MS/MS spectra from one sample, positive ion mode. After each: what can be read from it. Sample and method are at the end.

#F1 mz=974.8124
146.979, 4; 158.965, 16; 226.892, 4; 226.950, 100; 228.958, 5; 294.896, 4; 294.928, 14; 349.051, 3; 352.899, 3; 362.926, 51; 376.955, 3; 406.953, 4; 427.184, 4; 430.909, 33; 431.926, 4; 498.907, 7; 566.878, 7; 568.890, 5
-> Best ion formula, uncertain: C63H108NO6+. This scan alone may not settle the call. Some main peaks are unassigned, so the spectrum may be mixed. Observed at 11.0 min.

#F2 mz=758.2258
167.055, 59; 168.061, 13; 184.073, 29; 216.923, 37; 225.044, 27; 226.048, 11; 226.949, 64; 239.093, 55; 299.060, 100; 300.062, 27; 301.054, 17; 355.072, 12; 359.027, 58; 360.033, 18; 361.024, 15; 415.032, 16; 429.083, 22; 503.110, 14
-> Reads as siloxane background ion. This scan alone may not settle the call. (p = 0.93). Observed at 11.1 min.

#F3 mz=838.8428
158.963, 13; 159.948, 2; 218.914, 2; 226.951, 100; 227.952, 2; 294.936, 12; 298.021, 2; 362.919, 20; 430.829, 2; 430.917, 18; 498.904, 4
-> Probably not a sample metabolite as such: salt cluster ion, C12H8O20F6Na11+. (p = 0.89). Observed at 11.1 min.

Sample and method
Source given for the study: animalia
MS platform: maXis
Preparation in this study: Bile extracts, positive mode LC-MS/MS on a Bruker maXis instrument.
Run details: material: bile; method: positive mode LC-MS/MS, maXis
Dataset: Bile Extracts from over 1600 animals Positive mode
Keywords: Bile Acids, Animals, Bile Salts
